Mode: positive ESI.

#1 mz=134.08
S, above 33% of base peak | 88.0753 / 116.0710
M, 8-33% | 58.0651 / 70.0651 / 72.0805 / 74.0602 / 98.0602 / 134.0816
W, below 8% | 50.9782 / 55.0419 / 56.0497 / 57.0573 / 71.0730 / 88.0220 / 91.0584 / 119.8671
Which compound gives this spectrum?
By mass alone: 116.0710 C5H10NO2+, 88.0753 C4H10NO+, 74.0602 C3H8NO+, 72.0805 C4H10N+, 70.0651 C4H8N+, 58.0651 C3H8N+. No confident formula. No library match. Retention 10.9 min.

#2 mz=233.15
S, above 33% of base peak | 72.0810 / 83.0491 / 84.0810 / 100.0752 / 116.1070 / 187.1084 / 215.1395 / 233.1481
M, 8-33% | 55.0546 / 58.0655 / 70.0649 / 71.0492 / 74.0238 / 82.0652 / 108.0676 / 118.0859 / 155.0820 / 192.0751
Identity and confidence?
By mass alone: 118.0859 C5H12NO2+, 116.1070 C6H14NO+, 100.0752 C5H10NO+, 84.0810 C5H10N+, 83.0491 C5H7O+, 82.0652 C5H8N+, 74.0238 C2H4NO2+, 72.0810 C4H10N+, 71.0492 C4H7O+, 70.0649 C4H8N+, 58.0655 C3H8N+, 55.0546 C4H7+. No confident formula. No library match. Retention 10.9 min.

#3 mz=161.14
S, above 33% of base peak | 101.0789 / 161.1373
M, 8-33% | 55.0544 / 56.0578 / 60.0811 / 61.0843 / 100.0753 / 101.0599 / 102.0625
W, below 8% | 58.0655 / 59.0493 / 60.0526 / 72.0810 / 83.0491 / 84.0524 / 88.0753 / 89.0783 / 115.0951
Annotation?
By mass alone: 100.0753 C5H10NO+, 88.0753 C4H10NO+, 72.0810 C4H10N+, 60.0811 C3H10N+, 58.0655 C3H8N+. No confident formula. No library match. Retention 10.8 min.

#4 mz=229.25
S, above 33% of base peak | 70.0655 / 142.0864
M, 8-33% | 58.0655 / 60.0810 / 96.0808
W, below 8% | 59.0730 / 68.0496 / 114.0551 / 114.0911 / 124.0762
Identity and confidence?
No confident formula. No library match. Retention 10.9 min.

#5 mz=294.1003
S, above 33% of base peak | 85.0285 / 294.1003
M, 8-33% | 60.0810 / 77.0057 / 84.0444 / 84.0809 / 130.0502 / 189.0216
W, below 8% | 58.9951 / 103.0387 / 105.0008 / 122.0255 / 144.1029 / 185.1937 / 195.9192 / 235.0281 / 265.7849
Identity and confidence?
By mass alone: 130.0502 C5H8NO3+, 85.0285 C4H5O2+, 84.0809 C5H10N+, 84.0444 C4H6NO+, 60.0810 C3H10N+. No confident formula. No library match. Retention 10.9 min.

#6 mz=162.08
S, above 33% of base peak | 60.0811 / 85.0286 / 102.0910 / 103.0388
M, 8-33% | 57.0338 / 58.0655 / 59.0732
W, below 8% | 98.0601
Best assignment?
By mass alone: 102.0910 C5H12NO+, 60.0811 C3H10N+, 58.0655 C3H8N+. No confident formula. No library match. Retention 10.9 min.

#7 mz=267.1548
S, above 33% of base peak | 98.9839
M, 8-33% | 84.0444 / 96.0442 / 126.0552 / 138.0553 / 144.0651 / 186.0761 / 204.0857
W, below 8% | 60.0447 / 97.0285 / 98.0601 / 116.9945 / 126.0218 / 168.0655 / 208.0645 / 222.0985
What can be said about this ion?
No confident formula. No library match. Retention 10.9 min.

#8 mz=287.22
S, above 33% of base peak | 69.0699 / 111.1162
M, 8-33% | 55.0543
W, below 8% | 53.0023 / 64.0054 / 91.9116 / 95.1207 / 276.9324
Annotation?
By mass alone: 69.0699 C5H9+, 55.0543 C4H7+. No confident formula. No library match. Retention 10.9 min.

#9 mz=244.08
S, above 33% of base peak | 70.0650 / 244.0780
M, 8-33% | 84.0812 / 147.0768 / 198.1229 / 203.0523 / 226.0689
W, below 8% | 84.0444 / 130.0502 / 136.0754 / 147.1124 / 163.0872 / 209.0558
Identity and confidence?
By mass alone: 130.0502 C5H8NO3+, 84.0812 C5H10N+, 84.0444 C4H6NO+, 70.0650 C4H8N+. No confident formula. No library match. Retention 10.9 min.

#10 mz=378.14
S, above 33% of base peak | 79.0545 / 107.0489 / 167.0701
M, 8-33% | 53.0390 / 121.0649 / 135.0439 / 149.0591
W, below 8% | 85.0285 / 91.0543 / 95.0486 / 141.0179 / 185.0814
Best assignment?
By mass alone: 121.0649 C8H9O+, 107.0489 C7H7O+, 79.0545 C6H7+, 53.0390 C4H5+. No confident formula. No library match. Retention 10.9 min.

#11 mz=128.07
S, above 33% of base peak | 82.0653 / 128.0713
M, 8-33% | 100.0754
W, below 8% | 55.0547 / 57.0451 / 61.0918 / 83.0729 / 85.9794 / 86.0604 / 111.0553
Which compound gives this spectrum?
By mass alone: 100.0754 C5H10NO+, 86.0604 C4H8NO+, 82.0653 C5H8N+, 57.0451 C2H5N2+, 55.0547 C4H7+. No confident formula. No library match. Retention 10.9 min.

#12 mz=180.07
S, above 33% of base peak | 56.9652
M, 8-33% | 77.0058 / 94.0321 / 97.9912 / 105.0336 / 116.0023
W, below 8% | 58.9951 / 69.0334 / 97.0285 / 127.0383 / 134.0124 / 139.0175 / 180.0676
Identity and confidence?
Reads as calcium adduct ion (CaC8H14NO+). Retention 10.9 min.

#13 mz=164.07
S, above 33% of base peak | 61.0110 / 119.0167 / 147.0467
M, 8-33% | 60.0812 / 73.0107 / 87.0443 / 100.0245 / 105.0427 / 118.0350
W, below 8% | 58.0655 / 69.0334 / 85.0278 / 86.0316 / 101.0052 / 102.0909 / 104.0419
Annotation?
By mass alone: 102.0909 C5H12NO+, 87.0443 C4H7O2+, 69.0334 C4H5O+, 60.0812 C3H10N+. No confident formula. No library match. Retention 10.9 min.

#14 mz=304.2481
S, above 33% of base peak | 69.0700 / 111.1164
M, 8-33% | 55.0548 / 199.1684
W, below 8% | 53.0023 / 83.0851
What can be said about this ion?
By mass alone: 111.1164 C8H15+, 69.0700 C5H9+. No confident formula. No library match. Retention 10.9 min.

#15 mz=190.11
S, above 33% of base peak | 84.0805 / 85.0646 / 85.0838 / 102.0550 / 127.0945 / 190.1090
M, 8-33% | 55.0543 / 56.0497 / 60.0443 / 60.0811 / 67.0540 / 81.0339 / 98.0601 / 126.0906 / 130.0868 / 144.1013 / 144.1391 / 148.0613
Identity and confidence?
By mass alone: 148.0613 C6H6N5+, 84.0805 C5H10N+, 67.0540 C5H7+, 60.0811 C3H10N+, 56.0497 C3H6N+, 55.0543 C4H7+. No confident formula. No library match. Retention 10.9 min.

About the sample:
Species: Homo sapiens
Instrument: Q Exactive
Method: pHILIC, Q Exactive, positive mode MS/MS
Clinical group: resistant hypertension patients
Smoking: Smoker
Extract: chloroform/methanol/water (1:3:1)
Material: urine
Project: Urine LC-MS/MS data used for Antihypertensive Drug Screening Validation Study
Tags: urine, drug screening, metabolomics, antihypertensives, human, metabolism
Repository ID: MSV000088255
